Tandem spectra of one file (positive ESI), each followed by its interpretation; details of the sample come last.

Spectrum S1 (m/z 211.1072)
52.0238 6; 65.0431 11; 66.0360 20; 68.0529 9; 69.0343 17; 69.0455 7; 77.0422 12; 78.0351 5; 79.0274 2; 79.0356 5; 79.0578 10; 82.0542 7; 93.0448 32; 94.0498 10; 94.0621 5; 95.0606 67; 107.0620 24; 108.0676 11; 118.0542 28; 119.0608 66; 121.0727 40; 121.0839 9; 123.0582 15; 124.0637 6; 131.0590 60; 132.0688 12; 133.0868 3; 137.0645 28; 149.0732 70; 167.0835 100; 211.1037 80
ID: Fragments with one fitting formula: 95.0606 C5H7N2+, 93.0448 C5H5N2+, 69.0455 C3H5N2+, 69.0343 C4H5O+. No formula scored well. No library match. Retention 4.2 min.

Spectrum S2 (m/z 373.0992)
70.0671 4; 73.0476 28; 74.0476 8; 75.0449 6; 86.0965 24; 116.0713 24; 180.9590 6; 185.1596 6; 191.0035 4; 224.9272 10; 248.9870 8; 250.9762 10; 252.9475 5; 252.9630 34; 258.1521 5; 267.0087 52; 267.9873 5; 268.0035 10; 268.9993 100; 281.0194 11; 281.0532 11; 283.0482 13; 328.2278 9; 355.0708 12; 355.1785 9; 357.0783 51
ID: Fragments with one fitting formula: 116.0713 C5H10NO2+, 86.0965 C5H12N+, 75.0449 C3H7O2+. Commonly read as 86.0965 (leucine or isoleucine immonium), though other structures fit. No formula scored well. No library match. Retention 4.2 min.

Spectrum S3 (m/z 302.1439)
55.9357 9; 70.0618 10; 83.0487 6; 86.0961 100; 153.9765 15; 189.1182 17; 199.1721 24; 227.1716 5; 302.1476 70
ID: Fragments with one fitting formula: 86.0961 C5H12N+. Commonly read as 86.0961 (leucine or isoleucine immonium), though other structures fit. Tentative formulas, best first: C10H24NO9+ (48% of fragment height). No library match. Retention 4.3 min.

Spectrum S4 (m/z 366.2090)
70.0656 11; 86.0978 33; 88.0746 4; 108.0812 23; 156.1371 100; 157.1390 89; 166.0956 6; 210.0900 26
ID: Fragments with one fitting formula: 108.0812 C7H10N+, 70.0656 C4H8N+. No formula scored well. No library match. Retention 4.3 min.

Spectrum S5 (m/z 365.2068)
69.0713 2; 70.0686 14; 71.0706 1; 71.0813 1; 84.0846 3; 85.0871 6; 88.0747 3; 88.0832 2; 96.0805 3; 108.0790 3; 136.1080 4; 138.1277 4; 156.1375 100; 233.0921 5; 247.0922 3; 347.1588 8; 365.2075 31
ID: Tentative formulas, best first: C19H29N2O5+ (46% of fragment height). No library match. Retention 4.3 min.

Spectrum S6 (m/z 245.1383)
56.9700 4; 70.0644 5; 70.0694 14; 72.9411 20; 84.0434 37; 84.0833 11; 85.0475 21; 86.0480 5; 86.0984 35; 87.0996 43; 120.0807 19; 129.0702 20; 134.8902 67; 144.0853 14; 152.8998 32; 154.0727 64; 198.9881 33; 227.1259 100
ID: Fragments with one fitting formula: 120.0807 C8H10N+. Commonly read as 120.0807 (phenylalanine immonium), though other structures fit. No formula scored well. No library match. Retention 4.3 min.

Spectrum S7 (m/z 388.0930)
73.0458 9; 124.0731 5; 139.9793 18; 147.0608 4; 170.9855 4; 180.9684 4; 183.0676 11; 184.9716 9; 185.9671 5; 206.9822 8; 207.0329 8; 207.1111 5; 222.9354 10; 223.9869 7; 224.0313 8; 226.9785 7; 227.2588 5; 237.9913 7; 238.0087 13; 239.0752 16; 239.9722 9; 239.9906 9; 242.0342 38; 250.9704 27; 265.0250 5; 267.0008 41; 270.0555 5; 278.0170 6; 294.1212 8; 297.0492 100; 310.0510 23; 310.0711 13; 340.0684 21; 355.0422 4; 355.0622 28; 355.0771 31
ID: Tentative formulas, best first: C16H17F3N3O3S+ (84% of fragment height). If right, neutral C16H16F3N3O3S, [M+H]+. Under C16H17F3N3O3S+: main product ions: 310.0510 C15H11F3NOS+, 294.1212 C15H15F3N3+, 270.0555 C13H11F3NS+, 239.0752 C12H15O3S+, 180.9684 C4F3N2OS+, 170.9855 C5H3N2O3S+, 73.0458 C4H6F+. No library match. Retention 4.3 min.

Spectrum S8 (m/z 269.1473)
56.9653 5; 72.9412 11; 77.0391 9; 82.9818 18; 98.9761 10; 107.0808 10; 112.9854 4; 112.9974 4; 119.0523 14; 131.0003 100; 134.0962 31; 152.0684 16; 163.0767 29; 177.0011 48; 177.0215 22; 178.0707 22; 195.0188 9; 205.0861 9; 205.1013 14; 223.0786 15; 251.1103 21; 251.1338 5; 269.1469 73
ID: Best ion formula, uncertain: C11H22N2NaO4+. Another ion of the same compound would help confirm this. Some main peaks are unassigned, so the spectrum may be mixed. Retention 4.3 min.

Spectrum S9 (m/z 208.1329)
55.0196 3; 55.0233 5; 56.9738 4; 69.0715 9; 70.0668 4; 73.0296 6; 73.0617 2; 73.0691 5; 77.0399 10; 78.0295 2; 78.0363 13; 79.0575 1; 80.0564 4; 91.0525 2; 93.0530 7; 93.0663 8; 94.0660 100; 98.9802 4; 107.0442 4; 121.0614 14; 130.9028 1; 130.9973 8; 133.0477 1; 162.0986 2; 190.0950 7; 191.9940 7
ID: Fragments with one fitting formula: 94.0660 C6H8N+, 73.0296 C3H5O2+. No formula scored well. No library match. Retention 4.3 min.

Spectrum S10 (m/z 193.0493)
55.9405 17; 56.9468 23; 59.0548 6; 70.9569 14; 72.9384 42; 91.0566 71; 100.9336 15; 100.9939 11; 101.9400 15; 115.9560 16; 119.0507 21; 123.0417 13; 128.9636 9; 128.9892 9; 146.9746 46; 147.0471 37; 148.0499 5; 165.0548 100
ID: Composition C10H9O4+; not identified further. Some main peaks are unassigned, so the spectrum may be mixed. Retention 4.4 min.

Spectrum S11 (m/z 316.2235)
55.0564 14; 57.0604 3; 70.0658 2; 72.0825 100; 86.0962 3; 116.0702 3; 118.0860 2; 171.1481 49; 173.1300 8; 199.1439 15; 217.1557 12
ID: Composition C15H30N3O4+; not identified further. Another ion of the same compound would help confirm this. Some main peaks are unassigned, so the spectrum may be mixed. Retention 4.4 min.

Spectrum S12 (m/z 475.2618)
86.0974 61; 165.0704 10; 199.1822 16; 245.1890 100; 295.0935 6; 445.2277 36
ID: Fragments with one fitting formula: 86.0974 C5H12N+. Commonly read as 86.0974 (leucine or isoleucine immonium), though other structures fit. Tentative formulas, best first: C26H39N2O4S+ (92% of fragment height). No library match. Retention 4.4 min.

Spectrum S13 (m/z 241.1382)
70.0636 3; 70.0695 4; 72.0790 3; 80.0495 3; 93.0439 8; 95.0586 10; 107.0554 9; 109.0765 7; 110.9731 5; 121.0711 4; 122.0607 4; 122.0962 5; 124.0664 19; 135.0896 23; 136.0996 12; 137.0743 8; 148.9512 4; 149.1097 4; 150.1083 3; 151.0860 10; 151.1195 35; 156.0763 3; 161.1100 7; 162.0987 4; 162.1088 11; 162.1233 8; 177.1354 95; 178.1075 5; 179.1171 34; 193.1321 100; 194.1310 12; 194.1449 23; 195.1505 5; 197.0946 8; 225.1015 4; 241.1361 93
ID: Fragments with one fitting formula: 162.1233 C6H16N3O2+, 122.0962 C8H12N+, 109.0765 C6H9N2+. No formula scored well. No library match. Retention 4.4 min.

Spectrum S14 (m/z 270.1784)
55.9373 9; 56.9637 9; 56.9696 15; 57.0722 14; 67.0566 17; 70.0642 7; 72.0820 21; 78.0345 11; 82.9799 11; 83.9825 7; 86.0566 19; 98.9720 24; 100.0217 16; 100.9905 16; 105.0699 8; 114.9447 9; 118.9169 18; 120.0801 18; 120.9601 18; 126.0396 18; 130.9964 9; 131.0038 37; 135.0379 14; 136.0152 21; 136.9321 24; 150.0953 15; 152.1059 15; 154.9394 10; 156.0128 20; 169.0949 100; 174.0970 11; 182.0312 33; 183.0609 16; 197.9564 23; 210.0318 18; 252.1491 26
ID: Fragments with one fitting formula: 72.0820 C4H10N+, 70.0642 C4H8N+. No formula scored well. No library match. Retention 4.5 min.

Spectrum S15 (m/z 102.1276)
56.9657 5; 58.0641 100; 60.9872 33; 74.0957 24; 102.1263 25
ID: C6H16N+; most likely C6H15N as [M+H]+. No structure assigned. Class: Organonitrogen compounds. Estimated probability 0.86. Retention 4.5 min.
Annotated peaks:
  58.0641: C3H8N+
  74.0957: C4H12N+
Structure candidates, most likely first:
  Triethylamine, CCN(CC)CC as [M+H]+ (0.23)
  hexylamine, CCCCCCN as [M+H]+ (0.12)
  diethyl(dimethyl)azanium, CC[N+](C)(C)CC as [M]+ (0.05)
  something else (0.60)

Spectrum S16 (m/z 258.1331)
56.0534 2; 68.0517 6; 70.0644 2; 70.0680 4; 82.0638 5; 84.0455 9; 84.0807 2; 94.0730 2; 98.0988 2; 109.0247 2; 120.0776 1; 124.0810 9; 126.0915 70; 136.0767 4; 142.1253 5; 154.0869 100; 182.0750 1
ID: Best ion formula, uncertain: C12H20NO5+. Estimated probability 0.71. Retention 4.5 min.
Annotated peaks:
  84.0455: C4H6NO+
  126.0915: C7H12NO+
  154.0869: C8H12NO2+

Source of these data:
Source given for the study: vinegar
Instrument: Agilent 5977B,  TripleTOF5600
Run details: material: commercial vinegar
Dataset: Comprehensive Metabolomic Comparison of Five Cereal Vinegars Using Non-Targeted and Chemical Isotope Labeling LC-MS Analysis
Keywords: GC-MS, LC-MS
